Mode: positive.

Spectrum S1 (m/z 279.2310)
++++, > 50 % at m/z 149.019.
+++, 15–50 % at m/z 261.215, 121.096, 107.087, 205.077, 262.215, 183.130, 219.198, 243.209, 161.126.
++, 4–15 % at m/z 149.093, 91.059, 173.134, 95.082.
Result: Precursor loses 2 H2O to 243.209. Eluted at 6.4 min.

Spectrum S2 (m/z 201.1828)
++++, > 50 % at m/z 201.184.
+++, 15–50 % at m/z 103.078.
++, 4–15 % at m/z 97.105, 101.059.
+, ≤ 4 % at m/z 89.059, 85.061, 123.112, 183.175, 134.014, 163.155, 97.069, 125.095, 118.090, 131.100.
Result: Best ion formula, uncertain: C12H25O2+. A better scan would help confirm this. Eluted at 6.3 min.

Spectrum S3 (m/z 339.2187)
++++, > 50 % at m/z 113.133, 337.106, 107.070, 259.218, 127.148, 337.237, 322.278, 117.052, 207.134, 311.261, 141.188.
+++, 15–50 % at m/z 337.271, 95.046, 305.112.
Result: Best ion formula, uncertain: C16H35O5S+. A better scan would help confirm this. Much of the strong signal is not assigned to this ion. Eluted at 6.4 min.

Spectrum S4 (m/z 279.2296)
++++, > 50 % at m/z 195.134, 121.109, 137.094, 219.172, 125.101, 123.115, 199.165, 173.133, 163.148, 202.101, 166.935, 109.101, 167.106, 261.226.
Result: Fragments with one fitting formula: 163.148 C12H19+, 109.101 C8H13+. Eluted at 6.1 min.

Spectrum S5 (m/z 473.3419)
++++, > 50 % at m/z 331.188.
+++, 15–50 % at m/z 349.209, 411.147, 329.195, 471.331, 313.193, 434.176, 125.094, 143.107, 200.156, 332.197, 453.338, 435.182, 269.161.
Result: Precursor loses HF to 453.338. Eluted at 6.4 min.

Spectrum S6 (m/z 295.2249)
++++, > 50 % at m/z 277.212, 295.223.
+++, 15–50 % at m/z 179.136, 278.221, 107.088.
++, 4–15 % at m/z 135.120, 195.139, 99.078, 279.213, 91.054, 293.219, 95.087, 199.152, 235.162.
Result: Fragments with one fitting formula: 91.054 C7H7+. Eluted at 6.1 min.

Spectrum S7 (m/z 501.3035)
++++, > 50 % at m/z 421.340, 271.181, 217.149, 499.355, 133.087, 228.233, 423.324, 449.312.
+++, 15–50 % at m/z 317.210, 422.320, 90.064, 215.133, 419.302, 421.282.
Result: The ion is C24H46NaO9+. A better scan would help confirm this. Much of the strong signal is not assigned to this ion. Eluted at 6.4 min.

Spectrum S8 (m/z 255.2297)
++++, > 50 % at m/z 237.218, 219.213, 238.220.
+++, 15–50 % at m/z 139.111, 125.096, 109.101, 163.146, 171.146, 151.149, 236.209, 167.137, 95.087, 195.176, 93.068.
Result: Precursor loses H2O to 237.218. Fragments with one fitting formula: 109.101 C8H13+. Eluted at 6.1 min.

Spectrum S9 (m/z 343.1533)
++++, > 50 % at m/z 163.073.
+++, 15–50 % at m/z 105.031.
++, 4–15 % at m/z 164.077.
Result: The ion is C20H23O5+. A better scan would help confirm this. Much of the strong signal is not assigned to this ion. Eluted at 6.0 min.

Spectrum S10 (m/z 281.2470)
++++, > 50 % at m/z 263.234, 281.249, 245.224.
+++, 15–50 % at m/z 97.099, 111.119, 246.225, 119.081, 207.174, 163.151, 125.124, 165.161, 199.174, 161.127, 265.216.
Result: The ion is C18H33O2+. Much of the strong signal is not assigned to this ion. Eluted at 6.3 min.

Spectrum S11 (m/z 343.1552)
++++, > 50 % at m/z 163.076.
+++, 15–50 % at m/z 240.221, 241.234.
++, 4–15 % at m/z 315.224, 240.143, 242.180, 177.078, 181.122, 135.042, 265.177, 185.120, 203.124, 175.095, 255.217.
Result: Best ion formula, uncertain: C20H23O5+. A better scan would help confirm this. Eluted at 6.0 min.

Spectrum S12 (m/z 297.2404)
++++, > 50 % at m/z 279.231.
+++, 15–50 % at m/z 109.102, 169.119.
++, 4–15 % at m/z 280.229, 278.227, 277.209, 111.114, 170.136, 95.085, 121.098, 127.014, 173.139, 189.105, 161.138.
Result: Precursor loses H2O to 279.231. Assigned ions: 279.231 C18H31O2+, 109.102 C8H13+. Best ion formula, uncertain: C18H33O3+. (p = 0.81). Eluted at 6.4 min.

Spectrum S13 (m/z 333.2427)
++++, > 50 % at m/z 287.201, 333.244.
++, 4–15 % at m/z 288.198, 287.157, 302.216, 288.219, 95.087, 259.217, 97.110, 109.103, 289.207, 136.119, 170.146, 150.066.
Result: Precursor loses C2H6O to 287.201. Best ion formula, uncertain: C21H33O3+. (p = 0.52). Eluted at 6.2 min.
Ranked candidates for C21H32O3 [M+H]+: ethyl 8-oxo-8-(4-pentylphenyl)octanoate, CCCCCc1ccc(C(=O)CCCCCCC(=O)OCC)cc1 (7%); ethyl 7-(4-hexylphenyl)-7-oxoheptanoate, CCCCCCc1ccc(C(=O)CCCCCC(=O)OCC)cc1 (7%); CCOC(C)(C)CCC(C)=CCCOc1ccc2c(c1)OCC2C (5%); something else (81%)

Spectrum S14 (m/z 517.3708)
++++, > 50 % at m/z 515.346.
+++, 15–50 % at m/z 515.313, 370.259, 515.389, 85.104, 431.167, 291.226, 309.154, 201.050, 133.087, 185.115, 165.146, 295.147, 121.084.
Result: Best ion formula, uncertain: C26H54NaO8+. Another ion of the same compound would help confirm this. Eluted at 6.4 min.

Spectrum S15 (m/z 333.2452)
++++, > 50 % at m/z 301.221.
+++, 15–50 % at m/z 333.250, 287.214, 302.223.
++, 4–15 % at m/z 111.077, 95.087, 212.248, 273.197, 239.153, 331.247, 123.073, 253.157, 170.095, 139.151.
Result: Ion C18H37O3S+, likely [M+H]+ of C18H36O3S; structure open. A better scan would help confirm this. (p = 0.77). Eluted at 6.3 min.

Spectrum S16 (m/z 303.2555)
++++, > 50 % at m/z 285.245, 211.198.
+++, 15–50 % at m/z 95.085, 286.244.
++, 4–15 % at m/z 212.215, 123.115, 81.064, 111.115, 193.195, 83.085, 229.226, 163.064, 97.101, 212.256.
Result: Precursor loses H2O to 285.245. Fragments with one fitting formula: 111.115 C8H15+, 97.101 C7H13+, 95.085 C7H11+, 83.085 C6H11+. Eluted at 6.5 min.

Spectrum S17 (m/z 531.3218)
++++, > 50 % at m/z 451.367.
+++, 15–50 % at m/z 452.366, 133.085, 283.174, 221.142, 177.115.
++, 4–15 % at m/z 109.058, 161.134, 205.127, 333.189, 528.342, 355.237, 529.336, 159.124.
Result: Precursor loses SO3 to 451.367. Best ion formula, uncertain: C24H51O10S+. A better scan would help confirm this. Eluted at 6.0 min.

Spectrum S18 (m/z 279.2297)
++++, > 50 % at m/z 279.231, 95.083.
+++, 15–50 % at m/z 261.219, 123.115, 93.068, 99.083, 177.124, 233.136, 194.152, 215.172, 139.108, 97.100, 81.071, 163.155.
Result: Precursor loses H2O to 261.219. Fragments: 261.219 C16H30NaO+, 177.124 C10H18NaO+. Best ion formula, uncertain: C16H32NaO2+. Eluted at 6.4 min.

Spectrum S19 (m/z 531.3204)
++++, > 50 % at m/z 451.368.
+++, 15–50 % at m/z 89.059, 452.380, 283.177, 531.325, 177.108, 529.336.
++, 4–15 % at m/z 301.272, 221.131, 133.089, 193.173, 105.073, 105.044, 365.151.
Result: Best ion formula, uncertain: C24H51O10S+. A better scan would help confirm this. Much of the strong signal is not assigned to this ion. Eluted at 6.1 min.

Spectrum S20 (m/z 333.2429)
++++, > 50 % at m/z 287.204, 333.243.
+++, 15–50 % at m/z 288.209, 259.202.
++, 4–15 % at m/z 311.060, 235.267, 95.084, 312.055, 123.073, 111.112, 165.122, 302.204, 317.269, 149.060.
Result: Ion C18H37O3S+, likely [M+H]+ of C18H36O3S; structure open. A better scan would help confirm this. (p = 0.77). Eluted at 6.2 min.

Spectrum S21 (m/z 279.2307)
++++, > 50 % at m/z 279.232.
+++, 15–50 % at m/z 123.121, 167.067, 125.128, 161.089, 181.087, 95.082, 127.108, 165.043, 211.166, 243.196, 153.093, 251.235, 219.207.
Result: Precursor loses CO to 251.235. The ion is C18H31O2+. A better scan would help confirm this. Much of the strong signal is not assigned to this ion. Eluted at 6.0 min.

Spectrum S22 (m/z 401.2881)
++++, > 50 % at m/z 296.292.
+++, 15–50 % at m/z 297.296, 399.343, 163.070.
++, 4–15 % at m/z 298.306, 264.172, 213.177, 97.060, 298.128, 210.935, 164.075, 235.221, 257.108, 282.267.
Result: The ion is C20H42NaO6+. Another ion of the same compound would help confirm this. Eluted at 6.0 min.

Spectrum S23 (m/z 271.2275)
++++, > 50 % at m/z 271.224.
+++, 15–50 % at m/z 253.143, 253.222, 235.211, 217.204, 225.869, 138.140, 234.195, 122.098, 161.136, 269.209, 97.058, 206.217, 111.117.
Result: The ion is C16H31O3+. A better scan would help confirm this. Much of the strong signal is not assigned to this ion. Eluted at 6.0 min.

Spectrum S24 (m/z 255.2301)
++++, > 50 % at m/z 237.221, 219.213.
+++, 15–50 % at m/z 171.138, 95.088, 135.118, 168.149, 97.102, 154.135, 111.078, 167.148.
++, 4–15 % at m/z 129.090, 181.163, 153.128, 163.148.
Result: Precursor loses H2O to 237.221. Ion C16H31O2+, likely [M+H]+ of C16H30O2; structure open. (p = 0.79). Eluted at 6.0 min.

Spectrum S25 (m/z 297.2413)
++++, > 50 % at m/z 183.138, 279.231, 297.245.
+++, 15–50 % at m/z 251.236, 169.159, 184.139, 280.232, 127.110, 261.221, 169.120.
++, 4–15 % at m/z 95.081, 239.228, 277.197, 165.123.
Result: Precursor loses H2O to 279.231, 2 H2O to 261.221, CH2O2 to 251.236. Formula candidates: C18H33O3+ (score 0.94, explains 47%). Eluted at 6.4 min.

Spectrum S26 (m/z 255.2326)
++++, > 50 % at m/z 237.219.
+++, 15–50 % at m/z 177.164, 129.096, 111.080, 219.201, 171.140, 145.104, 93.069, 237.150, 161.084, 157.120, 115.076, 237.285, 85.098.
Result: Ion C16H31O2+, likely [M+H]+ of C16H30O2; structure open. Much of the strong signal is not assigned to this ion. Eluted at 6.1 min.

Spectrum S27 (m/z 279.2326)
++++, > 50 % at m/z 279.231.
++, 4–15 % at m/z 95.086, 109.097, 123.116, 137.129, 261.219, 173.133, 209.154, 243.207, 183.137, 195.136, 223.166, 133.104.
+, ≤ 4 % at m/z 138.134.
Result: The ion is C18H31O2+. A better scan would help confirm this. Eluted at 6.0 min.

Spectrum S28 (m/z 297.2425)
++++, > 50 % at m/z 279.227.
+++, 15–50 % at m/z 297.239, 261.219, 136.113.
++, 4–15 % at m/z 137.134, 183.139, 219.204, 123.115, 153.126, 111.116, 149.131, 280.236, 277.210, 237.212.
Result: The ion is C18H33O3+. Much of the strong signal is not assigned to this ion. Eluted at 6.5 min.

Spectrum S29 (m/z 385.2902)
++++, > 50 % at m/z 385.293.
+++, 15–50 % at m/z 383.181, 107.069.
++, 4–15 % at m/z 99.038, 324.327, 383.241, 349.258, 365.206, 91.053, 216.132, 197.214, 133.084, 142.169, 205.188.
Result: Best ion formula, uncertain: C20H42NaO5+. Another ion of the same compound would help confirm this. Eluted at 6.4 min.

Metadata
Sample origin: Homo sapiens
Mass spectrometer: maXis
Preparation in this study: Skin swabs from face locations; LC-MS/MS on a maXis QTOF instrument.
Study design: Skin swabs from the faces of 6 volunteers were profiled by MS/MS before and during daily use of a facial cleanser. Samples came from several face locations at a washout baseline and at several times after first use and after 2 weeks of use. The design tests how the cleanser changes the skin chemistry over time.
Time: day 1, 0 hours after first use
Material: facial skin swab
Treatment: Colgate facial cleanser
Data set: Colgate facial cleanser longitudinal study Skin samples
Tags: Facial cleanser, skin, temporal
